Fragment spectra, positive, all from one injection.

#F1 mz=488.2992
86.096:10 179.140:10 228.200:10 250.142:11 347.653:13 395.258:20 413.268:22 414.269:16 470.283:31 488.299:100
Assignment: Best ion formula, uncertain: C26H43NNaO6+. Retention 5.0 min.

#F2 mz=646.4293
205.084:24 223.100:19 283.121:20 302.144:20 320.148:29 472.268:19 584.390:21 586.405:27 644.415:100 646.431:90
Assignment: Neutral losses: C2H4O2 to 586.405. Retention 9.7 min.

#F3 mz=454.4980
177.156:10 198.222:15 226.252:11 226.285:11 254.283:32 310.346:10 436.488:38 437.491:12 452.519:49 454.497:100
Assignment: Best ion formula, uncertain: C30H64NO+. Retention 11.4 min.

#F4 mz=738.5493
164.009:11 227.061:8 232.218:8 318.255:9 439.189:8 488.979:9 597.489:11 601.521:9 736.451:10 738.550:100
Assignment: Best ion formula, uncertain: C40H77NNaO9+. This ion alone may not settle the call. Retention 10.9 min.

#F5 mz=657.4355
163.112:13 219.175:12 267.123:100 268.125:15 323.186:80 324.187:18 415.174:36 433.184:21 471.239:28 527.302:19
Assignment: [M+H]+ of C39H60O8; best candidate, uncertain: CC(C)(C)c1cc(CCC(=O)OCC(CO)(CO)COC(=O)CCc2cc(C(C)(C)C)c(O)c(C(C)(C)C)c2)cc(C(C)(C)C)c1O. Confidence 0.64. Retention 8.6 min.
Annotated peaks: 163.112: C11H15O+; 219.175: C15H23O+; 267.123: C14H19O5+; 323.186: C18H27O5+; 415.174: C23H27O7+; 433.184: C23H29O8+; 471.239: C27H35O7+; 527.302: C31H43O7+
Chance of each structure for C39H60O8 [M+H]+: CC(C)(C)c1cc(CCC(=O)OCC(CO)(CO)COC(=O)CCc2cc(C(C)(C)C)c(O)c(C(C)(C)C)c2)cc(C(C)(C)C)c1O (0.64); CC(C)(C)c1cc(CCC(=O)OCC(C)(COC(=O)CCc2cc(C(C)(C)C)c(O)c(C(C)(C)C)c2)C(O)O)cc(C(C)(C)C)c1O (0.07); none of these (0.29)

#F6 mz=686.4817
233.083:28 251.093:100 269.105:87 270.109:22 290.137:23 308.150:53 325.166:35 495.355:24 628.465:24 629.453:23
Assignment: Best ion formula, uncertain: C37H68NO10+. This ion alone may not settle the call. Confidence 0.55. Retention 10.4 min.
Annotated peaks: 233.083: C16H11NO+•; 251.093: C16H13NO2+•; 269.105: C16H15NO3+•; 290.137: C16H20NO4+; 308.150: C16H22NO5+; 325.166: C17H25O6+; 629.453: C34H63NO9+•

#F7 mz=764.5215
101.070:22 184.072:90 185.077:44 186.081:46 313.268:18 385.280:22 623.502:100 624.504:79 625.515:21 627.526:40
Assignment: Best ion formula, uncertain: C43H75NO8P+. Confidence 0.88. Retention 13.2 min.
Annotated peaks: 184.072: C5H15NO4P+; 623.502: C41H67O4+

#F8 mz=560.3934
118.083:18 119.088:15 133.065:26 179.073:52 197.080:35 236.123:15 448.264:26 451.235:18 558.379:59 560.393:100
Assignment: Best ion formula, uncertain: C33H54NO6+. Retention 9.7 min.

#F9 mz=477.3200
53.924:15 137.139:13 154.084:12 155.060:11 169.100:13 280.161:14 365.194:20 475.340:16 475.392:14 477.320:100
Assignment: Best ion formula, uncertain: C26H46NaO6+. This scan alone may not settle the call. Retention 9.7 min.

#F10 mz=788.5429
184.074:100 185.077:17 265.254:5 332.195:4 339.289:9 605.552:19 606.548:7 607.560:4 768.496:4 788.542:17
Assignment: C42H79NO10P+; most likely C42H78NO10P as [M+H]+. No structure assigned. Confidence 0.96. Retention 9.4 min.
Annotated peaks: 184.074: C5H15NO4P+; 265.254: C18H33O+; 339.289: C21H39O3+; 605.552: C39H73O4+; 606.548: C38H72NO4+; 788.542: C42H79NO10P+ (precursor)

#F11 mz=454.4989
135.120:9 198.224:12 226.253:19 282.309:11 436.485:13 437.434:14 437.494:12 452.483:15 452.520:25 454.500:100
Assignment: Best ion formula, uncertain: C30H64NO+. This scan alone may not settle the call. Retention 12.0 min.

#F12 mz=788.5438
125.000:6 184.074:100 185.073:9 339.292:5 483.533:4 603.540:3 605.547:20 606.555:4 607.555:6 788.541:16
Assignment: Probably PS 36:2, C42H78NO10P, as [M+H]+. Confidence 0.81. Retention 9.4 min.
Annotated peaks: 125.000: C2H6O4P+; 605.547: C39H73O4+; 788.541: C42H79NO10P+ (precursor)

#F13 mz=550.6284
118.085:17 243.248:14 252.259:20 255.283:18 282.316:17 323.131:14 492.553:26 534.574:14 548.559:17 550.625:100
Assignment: Best ion formula, uncertain: C38H80N+. Some main peaks are unassigned, so the spectrum may be mixed. Retention 11.7 min.

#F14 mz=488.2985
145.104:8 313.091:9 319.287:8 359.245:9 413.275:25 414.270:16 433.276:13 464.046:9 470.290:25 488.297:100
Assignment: The ion is C26H43NNaO6+. This scan alone may not settle the call. Retention 5.0 min.

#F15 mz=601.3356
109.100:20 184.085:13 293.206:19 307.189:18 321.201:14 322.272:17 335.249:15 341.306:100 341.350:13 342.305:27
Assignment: Best ion formula, uncertain: C27H54O12P+. This scan alone may not settle the call. Retention 7.1 min.

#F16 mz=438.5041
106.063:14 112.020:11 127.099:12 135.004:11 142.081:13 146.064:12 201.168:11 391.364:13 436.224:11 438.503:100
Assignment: Best ion formula, uncertain: C30H64N+. This scan alone may not settle the call. Some main peaks are unassigned, so the spectrum may be mixed. Retention 12.8 min.

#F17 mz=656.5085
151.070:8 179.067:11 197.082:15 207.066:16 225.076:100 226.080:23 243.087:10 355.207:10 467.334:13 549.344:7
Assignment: C37H70NO8+; most likely C37H66O8 as [M+NH4]+. No structure assigned. Class: Carboxylic acids and derivatives. This scan alone may not settle the call. Confidence 0.75. Retention 11.6 min.
Annotated peaks: 197.082: C13H11NO+•; 207.066: C11H11O4+; 225.076: C11H13O5+; 243.087: C11H15O6+; 467.334: C27H47O6+

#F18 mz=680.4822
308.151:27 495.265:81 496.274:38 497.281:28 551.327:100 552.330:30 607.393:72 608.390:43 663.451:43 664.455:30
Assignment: Best ion formula, uncertain: C42H67NO4P+. Confidence 0.57. Retention 10.5 min.
Annotated peaks: 308.151: C17H25O3P+•; 495.265: C30H40O4P+; 496.274: C30H41O4P+•; 497.281: C30H42O4P+; 551.327: C34H48O4P+; 607.393: C38H56O4P+; 608.390: C37H55NO4P+; 663.451: C42H64O4P+; 664.455: C42H65O4P+•

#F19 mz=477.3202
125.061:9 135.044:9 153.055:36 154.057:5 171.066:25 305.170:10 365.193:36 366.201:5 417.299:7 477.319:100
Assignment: C26H46NaO6+; most likely C26H46O6 as [M+Na]+. No structure assigned. Confidence 0.86. Retention 9.8 min.
Annotated peaks: 125.061: C7H9O2+; 135.044: C8H7O2+; 153.055: C8H9O3+; 171.066: C8H11O4+; 305.170: C16H26NaO4+; 365.193: C18H30NaO6+; 477.319: C26H46NaO6+ (precursor)
Chance of each structure for C26H46O6 [M+Na]+: CCCCC(CC)COC(=O)C1CCC(OC(C)=O)CC1C(=O)OCC(CC)CCCC (in silico) (0.06); CCCCC(CC)COC(=O)C1CC(OC(C)=O)CC(C(=O)OCC(CC)CCCC)C1 (in silico) (0.04); none of these (0.90)

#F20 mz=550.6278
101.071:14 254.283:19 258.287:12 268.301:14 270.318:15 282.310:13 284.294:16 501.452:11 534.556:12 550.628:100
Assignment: Best ion formula, uncertain: C38H80N+. Retention 11.2 min.

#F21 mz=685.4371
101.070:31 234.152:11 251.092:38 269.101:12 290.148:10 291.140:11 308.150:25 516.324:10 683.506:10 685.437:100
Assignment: The ion is C42H63NaO4P+. This ion alone may not settle the call. Retention 10.5 min.

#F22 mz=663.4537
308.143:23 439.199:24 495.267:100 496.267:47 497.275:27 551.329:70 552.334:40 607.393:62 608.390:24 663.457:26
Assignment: [M+H]+ of C42H63O4P; best candidate, uncertain: Tris(2,4-di-tert-butylphenyl)phosphate, CC(C)(C)c1ccc(OP(=O)(Oc2ccc(C(C)(C)C)cc2C(C)(C)C)Oc2ccc(C(C)(C)C)cc2C(C)(C)C)c(C(C)(C)C)c1. Retention 10.4 min.

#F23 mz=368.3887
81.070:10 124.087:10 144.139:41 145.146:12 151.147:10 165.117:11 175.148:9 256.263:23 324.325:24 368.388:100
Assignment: Best ion formula, uncertain: C24H50NO+. Retention 10.7 min.

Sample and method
Instrument: maXis
Sample: run type: medium control
Dataset: Bicarbonate and Pseudomonas 3D
